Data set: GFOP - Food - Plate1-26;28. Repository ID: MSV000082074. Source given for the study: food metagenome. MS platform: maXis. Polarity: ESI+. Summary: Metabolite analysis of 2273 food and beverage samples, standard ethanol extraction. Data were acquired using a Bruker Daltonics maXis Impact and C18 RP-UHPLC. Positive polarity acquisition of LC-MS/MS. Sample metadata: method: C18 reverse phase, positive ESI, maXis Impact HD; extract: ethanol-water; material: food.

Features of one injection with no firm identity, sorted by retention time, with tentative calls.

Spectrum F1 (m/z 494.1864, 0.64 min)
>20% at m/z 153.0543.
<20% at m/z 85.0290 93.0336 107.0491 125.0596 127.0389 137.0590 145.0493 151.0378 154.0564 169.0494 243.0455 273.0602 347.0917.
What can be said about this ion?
By mass alone: 153.0543 C8H9O3+, 125.0596 C7H9O2+, 93.0336 C6H5O+.

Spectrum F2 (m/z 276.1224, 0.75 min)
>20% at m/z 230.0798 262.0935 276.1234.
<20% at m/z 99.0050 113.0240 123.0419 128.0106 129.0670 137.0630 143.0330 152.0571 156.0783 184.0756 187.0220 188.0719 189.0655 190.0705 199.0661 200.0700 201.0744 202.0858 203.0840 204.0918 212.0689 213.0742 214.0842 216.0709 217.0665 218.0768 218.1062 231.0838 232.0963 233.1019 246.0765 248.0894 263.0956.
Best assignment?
Likely formula C15H17NO4 ([M+H]+, ion C15H18NO4+).
Peak formulas, by exact mass: m/z 276.1234 C15H18NO4+ precursor | m/z 232.0963 C13H14NO3+ (C2H4O lost) | m/z 230.0798 C13H12NO3+ (C2H6O lost) | m/z 202.0858 C12H12NO2+ (C3H6O2 lost) | m/z 200.0700 C12H10NO2+ (C3H8O2 lost) | m/z 184.0756 C12H10NO+ (C3H8O3 lost) | m/z 143.0330 C6H7O4+

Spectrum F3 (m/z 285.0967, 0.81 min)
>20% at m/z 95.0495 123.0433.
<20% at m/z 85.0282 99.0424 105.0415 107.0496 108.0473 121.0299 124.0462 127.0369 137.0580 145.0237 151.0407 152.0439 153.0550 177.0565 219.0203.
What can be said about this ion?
Likely formula C13H16O7 ([M+H]+, ion C13H17O7+).
Peak formulas, by exact mass: m/z 153.0550 C8H9O3+ | m/z 123.0433 C7H7O2+ | m/z 107.0496 C7H7O+ | m/z 95.0495 C6H7O+ | m/z 85.0282 C4H5O2+
